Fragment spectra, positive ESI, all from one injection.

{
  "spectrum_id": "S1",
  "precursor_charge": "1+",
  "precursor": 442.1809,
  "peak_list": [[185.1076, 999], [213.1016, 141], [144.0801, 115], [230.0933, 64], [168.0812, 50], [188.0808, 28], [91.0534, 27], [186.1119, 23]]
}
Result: Formula candidates: C19H28N3O9+ 0.27. By mass alone: 144.0801 C10H10N+. Elutes at 5.2 min.

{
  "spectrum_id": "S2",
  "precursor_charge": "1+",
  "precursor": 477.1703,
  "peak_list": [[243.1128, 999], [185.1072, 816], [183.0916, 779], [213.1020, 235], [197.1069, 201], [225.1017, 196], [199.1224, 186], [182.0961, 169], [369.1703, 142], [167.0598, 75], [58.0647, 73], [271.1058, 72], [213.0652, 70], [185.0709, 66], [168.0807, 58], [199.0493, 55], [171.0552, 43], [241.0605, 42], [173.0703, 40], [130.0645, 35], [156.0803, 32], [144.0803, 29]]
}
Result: Formula candidates: C19H29N2O12+ 0.40. By mass alone: 58.0647 C3H8N+. Elutes at 5.2 min.

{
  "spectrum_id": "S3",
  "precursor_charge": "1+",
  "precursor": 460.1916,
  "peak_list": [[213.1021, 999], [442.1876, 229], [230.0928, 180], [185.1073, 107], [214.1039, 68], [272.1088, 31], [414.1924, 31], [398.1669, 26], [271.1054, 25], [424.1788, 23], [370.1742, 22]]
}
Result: Formula candidates: C19H30N3O10+ 0.13. Elutes at 5.2 min.

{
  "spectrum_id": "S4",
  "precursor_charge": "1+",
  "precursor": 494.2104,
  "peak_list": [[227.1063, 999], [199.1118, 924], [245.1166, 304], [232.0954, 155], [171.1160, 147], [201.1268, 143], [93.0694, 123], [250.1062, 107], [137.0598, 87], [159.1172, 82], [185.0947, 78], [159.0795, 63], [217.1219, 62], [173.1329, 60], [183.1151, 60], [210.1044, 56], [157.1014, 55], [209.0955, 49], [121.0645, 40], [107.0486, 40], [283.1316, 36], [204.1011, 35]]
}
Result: By mass alone: 173.1329 C13H17+, 171.1160 C13H15+, 159.1172 C12H15+, 157.1014 C12H13+, 93.0694 C7H9+. Elutes at 5.2 min.

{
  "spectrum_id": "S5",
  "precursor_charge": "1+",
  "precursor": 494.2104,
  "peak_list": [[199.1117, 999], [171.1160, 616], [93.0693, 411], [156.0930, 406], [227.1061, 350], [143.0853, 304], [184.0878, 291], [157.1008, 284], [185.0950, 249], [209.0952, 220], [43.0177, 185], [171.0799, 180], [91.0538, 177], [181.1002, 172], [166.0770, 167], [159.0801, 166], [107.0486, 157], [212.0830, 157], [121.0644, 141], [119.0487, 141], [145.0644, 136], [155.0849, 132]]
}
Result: By mass alone: 171.1160 C13H15+, 157.1008 C12H13+, 155.0849 C12H11+, 143.0853 C11H11+, 93.0693 C7H9+, 91.0538 C7H7+, 43.0177 C2H3O+. Elutes at 5.2 min.

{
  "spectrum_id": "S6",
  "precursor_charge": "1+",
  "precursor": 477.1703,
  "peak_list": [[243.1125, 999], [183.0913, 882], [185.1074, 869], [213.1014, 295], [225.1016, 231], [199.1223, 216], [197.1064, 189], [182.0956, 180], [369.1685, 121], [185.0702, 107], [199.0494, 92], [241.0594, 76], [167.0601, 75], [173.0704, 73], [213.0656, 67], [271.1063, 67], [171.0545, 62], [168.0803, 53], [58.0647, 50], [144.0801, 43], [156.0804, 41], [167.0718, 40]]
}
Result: Formula candidates: C19H29N2O12+ 0.30. By mass alone: 58.0647 C3H8N+. Elutes at 5.2 min.

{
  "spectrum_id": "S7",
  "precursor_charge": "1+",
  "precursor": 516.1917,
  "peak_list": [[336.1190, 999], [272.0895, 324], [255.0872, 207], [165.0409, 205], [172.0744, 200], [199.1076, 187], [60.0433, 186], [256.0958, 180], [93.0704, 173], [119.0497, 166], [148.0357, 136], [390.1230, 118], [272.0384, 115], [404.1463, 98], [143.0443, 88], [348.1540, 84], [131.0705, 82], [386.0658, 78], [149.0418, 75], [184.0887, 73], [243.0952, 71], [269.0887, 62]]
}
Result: By mass alone: 143.0443 C5H7N2O3+, 131.0705 C6H11O3+, 93.0704 C7H9+, 60.0433 C2H6NO+. Elutes at 5.3 min.

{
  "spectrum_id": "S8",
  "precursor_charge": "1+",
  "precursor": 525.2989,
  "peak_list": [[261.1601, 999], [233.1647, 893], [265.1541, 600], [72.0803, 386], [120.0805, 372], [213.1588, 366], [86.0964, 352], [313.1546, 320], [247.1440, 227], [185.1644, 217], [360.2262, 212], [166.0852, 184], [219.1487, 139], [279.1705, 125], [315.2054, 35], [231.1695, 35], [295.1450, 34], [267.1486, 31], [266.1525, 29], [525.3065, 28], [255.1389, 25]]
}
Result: Formula candidates: C27H45N2O6S+ 0.10. By mass alone: 120.0805 C8H10N+, 86.0964 C5H12N+, 72.0803 C4H10N+. Elutes at 5.3 min.

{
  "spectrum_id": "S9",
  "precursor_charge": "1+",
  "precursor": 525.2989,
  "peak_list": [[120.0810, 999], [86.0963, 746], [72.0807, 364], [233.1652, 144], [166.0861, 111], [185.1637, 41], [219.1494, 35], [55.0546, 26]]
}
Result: Formula candidates: C27H45N2O6S+ 0.16; C23H45N2O11+ 0.10. By mass alone: 120.0810 C8H10N+, 86.0963 C5H12N+, 72.0807 C4H10N+. Elutes at 5.3 min.

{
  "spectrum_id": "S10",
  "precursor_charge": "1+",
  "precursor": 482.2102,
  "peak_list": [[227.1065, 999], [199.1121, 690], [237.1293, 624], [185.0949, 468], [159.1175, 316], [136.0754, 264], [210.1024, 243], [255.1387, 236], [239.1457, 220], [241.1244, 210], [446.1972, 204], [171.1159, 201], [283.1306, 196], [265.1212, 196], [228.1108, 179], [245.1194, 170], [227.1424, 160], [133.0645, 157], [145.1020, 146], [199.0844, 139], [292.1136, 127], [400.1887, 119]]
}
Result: By mass alone: 159.1175 C12H15+, 145.1020 C11H13+. Elutes at 5.3 min.

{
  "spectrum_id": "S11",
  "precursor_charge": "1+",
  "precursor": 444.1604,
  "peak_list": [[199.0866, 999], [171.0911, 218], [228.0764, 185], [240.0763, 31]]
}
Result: Formula candidates: C18H26N3O10+ 0.36; C19H22N7O6+ 0.09. By mass alone: 171.0911 C11H11N2+. Elutes at 5.3 min.

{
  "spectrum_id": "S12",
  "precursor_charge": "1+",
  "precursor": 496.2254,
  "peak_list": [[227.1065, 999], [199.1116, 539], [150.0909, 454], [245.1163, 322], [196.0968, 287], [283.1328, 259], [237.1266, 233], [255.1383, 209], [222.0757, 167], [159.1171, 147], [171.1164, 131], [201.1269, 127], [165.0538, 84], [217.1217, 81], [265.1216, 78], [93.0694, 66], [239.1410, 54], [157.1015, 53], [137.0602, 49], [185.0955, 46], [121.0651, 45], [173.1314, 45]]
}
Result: By mass alone: 171.1164 C13H15+, 159.1171 C12H15+, 157.1015 C12H13+, 93.0694 C7H9+. Elutes at 5.3 min.

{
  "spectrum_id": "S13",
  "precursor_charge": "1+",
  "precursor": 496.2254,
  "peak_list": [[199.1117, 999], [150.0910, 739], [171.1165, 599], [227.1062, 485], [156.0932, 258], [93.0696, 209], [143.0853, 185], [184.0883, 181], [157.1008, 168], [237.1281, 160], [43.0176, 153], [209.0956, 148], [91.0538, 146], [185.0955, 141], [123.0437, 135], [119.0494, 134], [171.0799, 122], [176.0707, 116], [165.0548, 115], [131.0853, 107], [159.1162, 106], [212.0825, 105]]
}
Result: By mass alone: 171.1165 C13H15+, 159.1162 C12H15+, 157.1008 C12H13+, 143.0853 C11H11+, 131.0853 C10H11+, 93.0696 C7H9+, 91.0538 C7H7+, 43.0176 C2H3O+. Elutes at 5.3 min.

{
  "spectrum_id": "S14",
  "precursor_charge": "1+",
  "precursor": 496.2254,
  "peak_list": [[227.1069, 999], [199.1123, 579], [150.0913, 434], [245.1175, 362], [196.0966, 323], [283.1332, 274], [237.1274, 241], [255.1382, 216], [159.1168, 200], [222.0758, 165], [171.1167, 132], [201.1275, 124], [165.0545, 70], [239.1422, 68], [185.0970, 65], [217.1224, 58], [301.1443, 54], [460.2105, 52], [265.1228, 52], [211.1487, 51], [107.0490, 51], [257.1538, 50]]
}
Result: By mass alone: 171.1167 C13H15+, 159.1168 C12H15+. Elutes at 5.3 min.

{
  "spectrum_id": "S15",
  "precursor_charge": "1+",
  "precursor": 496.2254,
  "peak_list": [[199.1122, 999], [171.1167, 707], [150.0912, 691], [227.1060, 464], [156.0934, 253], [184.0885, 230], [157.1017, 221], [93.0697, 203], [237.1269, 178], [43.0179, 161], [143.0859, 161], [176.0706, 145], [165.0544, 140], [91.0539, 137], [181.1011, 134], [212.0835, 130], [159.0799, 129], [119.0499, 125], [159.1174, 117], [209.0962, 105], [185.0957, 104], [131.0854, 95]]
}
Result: By mass alone: 171.1167 C13H15+, 159.1174 C12H15+, 157.1017 C12H13+, 143.0859 C11H11+, 131.0854 C10H11+, 93.0697 C7H9+, 91.0539 C7H7+, 43.0179 C2H3O+. Elutes at 5.3 min.

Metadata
Source: Penicillium atrosanguineum
Instrument: 6545 Q-TOF LC/MS
Preparation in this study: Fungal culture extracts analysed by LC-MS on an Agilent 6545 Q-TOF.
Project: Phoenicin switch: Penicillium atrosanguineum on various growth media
